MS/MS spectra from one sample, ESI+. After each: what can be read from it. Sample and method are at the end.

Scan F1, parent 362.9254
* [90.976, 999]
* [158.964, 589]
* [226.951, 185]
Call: Reads as inorganic or metal-containing ion. Estimated probability 0.80. RT = 19 s

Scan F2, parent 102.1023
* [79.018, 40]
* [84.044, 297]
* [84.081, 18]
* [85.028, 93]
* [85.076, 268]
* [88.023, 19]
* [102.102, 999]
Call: C4H12N3+; most likely C4H11N3 as [M+H]+. No structure assigned. RT = 26 s

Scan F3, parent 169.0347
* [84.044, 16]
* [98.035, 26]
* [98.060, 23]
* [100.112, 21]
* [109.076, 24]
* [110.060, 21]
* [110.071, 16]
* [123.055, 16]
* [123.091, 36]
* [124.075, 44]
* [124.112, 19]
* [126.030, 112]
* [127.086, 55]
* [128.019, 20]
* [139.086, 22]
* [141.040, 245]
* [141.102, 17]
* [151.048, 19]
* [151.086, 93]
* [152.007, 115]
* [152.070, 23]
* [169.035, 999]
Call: Tentatively Uric acid, O=c1[nH]c(=O)c2[nH]c(O)nc2[nH]1 (C5H4N4O3, [M+H]+). Class: Imidazopyrimidines. Estimated probability 0.58. RT = 23 s.
Possible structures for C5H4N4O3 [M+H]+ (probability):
  0.58 Uric acid, O=c1[nH]c(=O)c2[nH]c(O)nc2[nH]1
  0.42 other
Peaks:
  m/z 169.035 C5H5N4O3+ (precursor)
  m/z 141.040 C4H5N4O2+ (loss of CO)
  m/z 126.030 C4H4N3O2+ (loss of HNCO)
  m/z 98.035 C3H4N3O+ (loss of C2HNO2)

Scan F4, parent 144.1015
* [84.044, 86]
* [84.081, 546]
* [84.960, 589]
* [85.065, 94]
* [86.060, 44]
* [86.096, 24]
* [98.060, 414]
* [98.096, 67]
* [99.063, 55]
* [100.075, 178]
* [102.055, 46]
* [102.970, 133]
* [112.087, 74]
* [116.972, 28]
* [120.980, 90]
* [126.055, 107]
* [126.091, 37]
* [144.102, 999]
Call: Composition C7H14NO2+; not identified further. Estimated probability 0.99. RT = 23 s.
Peaks:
  m/z 144.102 C7H14NO2+ (precursor)
  m/z 126.091 C7H12NO+ (loss of H2O)
  m/z 102.055 C4H8NO2+ (loss of C3H6)
  m/z 100.075 C5H10NO+ (loss of C2H4O)
  m/z 98.096 C6H12N+ (loss of CH2O2)
  m/z 98.060 C5H8NO+ (loss of C2H6O)
  m/z 86.096 C5H12N+ (loss of C2H2O2)
  m/z 86.060 C4H8NO+ (loss of C3H6O)
  m/z 85.065 C5H9O+ (loss of C2H5NO)
  m/z 84.081 C5H10N+ (loss of C2H4O2)
  m/z 84.044 C4H6NO+ (loss of C3H8O)

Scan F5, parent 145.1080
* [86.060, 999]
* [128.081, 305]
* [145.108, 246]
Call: [M+H]+ of C5H12N4O, probably 4-guanidinobutanamide, NC(=O)CCCN=C(N)N. Class: Carboxylic acids and derivatives. Estimated probability 0.86. RT = 18 s.
Possible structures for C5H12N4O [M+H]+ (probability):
  0.86 4-guanidinobutanamide, NC(=O)CCCN=C(N)N
  0.04 4-(hydrazinylmethylideneamino)butanamide, NN=CNCCCC(N)=O
  0.10 other
Peaks:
  m/z 145.108 C5H13N4O+ (precursor)
  m/z 128.081 C5H10N3O+ (loss of NH3)
  m/z 86.060 C4H8NO+ (*CCCC(N)=O)

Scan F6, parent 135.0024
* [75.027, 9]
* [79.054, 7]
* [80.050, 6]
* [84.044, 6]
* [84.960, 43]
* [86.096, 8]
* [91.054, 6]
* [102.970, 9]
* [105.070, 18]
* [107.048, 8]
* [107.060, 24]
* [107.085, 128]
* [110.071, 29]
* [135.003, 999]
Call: No confident formula. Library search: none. RT = 21 s

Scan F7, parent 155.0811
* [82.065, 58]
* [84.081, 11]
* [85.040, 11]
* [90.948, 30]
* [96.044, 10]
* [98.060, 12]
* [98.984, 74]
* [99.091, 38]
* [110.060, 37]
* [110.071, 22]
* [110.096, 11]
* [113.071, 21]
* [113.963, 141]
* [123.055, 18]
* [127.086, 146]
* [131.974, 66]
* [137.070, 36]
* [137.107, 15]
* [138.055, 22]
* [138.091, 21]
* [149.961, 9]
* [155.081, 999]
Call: C7H11N2O2+; most likely C7H10N2O2 as [M+H]+. No structure assigned. Estimated probability 0.75. RT = 26 s.
Possible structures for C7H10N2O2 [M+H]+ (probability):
  0.49 Cyclo-prolylglycine, O=C1NCC(=O)N2CCCC12
  0.51 other
Peaks:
  m/z 155.081 C7H11N2O2+ (precursor)
  m/z 138.055 C7H8NO2+ (loss of NH3)
  m/z 137.070 C7H9N2O+ (loss of H2O)
  m/z 127.086 C6H11N2O+ (loss of CO)
  m/z 123.055 C6H7N2O+ (loss of CH4O)
  m/z 113.071 C5H9N2O+ (loss of C2H2O)
  m/z 110.060 C6H8NO+ (loss of CH3NO)
  m/z 99.091 C5H11N2+ (loss of C2O2)
  m/z 98.060 C5H8NO+ (loss of C2H3NO)
  m/z 96.044 C5H6NO+ (loss of C2H5NO)
  m/z 85.040 C3H5N2O+ (loss of C4H6O)
  m/z 84.081 C5H10N+ (loss of C2HNO2)
  m/z 82.065 C5H8N+ (loss of C2H3NO2)

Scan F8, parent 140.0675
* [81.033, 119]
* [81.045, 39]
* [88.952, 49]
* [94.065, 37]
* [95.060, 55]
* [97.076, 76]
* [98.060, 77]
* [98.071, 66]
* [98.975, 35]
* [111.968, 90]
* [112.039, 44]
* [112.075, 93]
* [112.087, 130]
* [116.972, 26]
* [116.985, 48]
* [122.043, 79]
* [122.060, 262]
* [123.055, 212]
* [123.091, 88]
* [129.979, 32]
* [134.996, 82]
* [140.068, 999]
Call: Composition C5H11NNaO2+; not identified further. Another ion of the same compound would help confirm this. RT = 22 s

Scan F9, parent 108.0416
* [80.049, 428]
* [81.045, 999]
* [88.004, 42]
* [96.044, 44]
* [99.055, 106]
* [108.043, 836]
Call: No confident formula. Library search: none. RT = 22 s

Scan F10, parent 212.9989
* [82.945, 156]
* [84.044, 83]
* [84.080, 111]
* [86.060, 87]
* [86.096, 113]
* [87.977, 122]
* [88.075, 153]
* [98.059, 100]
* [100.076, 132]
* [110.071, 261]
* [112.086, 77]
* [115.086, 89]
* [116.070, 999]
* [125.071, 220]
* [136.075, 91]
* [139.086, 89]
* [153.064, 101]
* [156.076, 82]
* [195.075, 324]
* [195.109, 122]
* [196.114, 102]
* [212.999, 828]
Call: No confident formula. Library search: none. RT = 22 s

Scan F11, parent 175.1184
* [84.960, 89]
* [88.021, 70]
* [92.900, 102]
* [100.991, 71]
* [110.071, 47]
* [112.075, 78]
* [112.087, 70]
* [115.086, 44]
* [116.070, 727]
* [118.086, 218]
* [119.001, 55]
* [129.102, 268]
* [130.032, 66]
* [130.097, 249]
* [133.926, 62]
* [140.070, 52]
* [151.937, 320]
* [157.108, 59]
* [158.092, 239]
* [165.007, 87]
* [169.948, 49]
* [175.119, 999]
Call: Tentatively Arginine, NC(N)=NCCCC(N)C(=O)O (C6H14N4O2, [M+H]+). Estimated probability 0.59. RT = 23 s.
Possible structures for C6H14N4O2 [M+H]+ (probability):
  0.59 Arginine, NC(N)=NCCCC(N)C(=O)O
  0.04 2-amino-4-[carbamimidoyl(methyl)amino]butanoic acid, CN(CCC(N)C(=O)O)C(=N)N
  0.37 other
Peaks:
  m/z 175.119 C6H15N4O2+ (precursor)
  m/z 158.092 C6H12N3O2+ (loss of NH3)
  m/z 157.108 C6H13N4O+ (loss of H2O)
  m/z 130.097 C5H12N3O+ (loss of CH3NO)
  m/z 118.086 C5H12NO2+ (loss of CH3N3)
  m/z 116.070 C5H10NO2+ (loss of CH5N3)
  m/z 115.086 C5H11N2O+ (loss of CH4N2O)
  m/z 112.087 C5H10N3+ (loss of CH5NO2)
  m/z 110.071 C5H8N3+ (loss of CH7NO2)

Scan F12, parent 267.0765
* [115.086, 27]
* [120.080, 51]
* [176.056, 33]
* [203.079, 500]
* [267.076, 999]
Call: C10H16N2NaO3S+; most likely C10H16N2O3S as [M+Na]+. No structure assigned. Estimated probability 0.71. RT = 26 s.
Possible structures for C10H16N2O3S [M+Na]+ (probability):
  0.45 Cyclo(L-Pro-OMet), C[S+]([O-])CCC1NC(=O)C2CCCN2C1=O
  0.55 other
Peaks:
  m/z 267.076 C10H16N2NaO3S+ (precursor)
  m/z 203.079 C9H12N2NaO2+ (loss of CH4OS)
  m/z 120.080 C8H10N+
  m/z 115.086 C5H11N2O+

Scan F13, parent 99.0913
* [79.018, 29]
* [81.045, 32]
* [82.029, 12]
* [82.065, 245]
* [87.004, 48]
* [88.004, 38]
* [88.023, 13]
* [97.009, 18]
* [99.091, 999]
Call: C5H11N2+; most likely C5H10N2 as [M+H]+. No structure assigned. Estimated probability 0.85. RT = 24 s.
Peaks:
  m/z 99.091 C5H11N2+ (precursor)
  m/z 82.065 C5H8N+ (loss of NH3)

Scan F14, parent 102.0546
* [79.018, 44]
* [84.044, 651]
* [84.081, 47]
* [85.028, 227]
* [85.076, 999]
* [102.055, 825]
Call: C4H8NO2+; most likely C4H7NO2 as [M+H]+. No structure assigned. RT = 23 s

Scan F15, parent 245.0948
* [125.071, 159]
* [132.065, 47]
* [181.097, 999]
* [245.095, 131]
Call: [M+H]+ of C10H16N2O3S; a weak lead is Cyclo(L-Pro-OMet), C[S+]([O-])CCC1NC(=O)C2CCCN2C1=O or something close to it. Class: Carboxylic acids and derivatives. Estimated probability 0.62. RT = 25 s.
Possible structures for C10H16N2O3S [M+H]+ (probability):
  0.62 Cyclo(L-Pro-OMet), C[S+]([O-])CCC1NC(=O)C2CCCN2C1=O
  0.38 other
Peaks:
  m/z 245.095 C10H17N2O3S+ (precursor)
  m/z 181.097 C9H13N2O2+ (loss of CH4OS)
  m/z 132.065 C5H10NO3+
  m/z 125.071 C6H9N2O+

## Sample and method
Organism: Homo sapiens
Mass spectrometer: Q Exactive
Method: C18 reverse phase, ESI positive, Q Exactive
Material: tooth powder
Extract: methanol-water (1:1)
Clinical group: no disease reported
Dataset: phase2 1000 teeth
Tags: Teeth, Stains
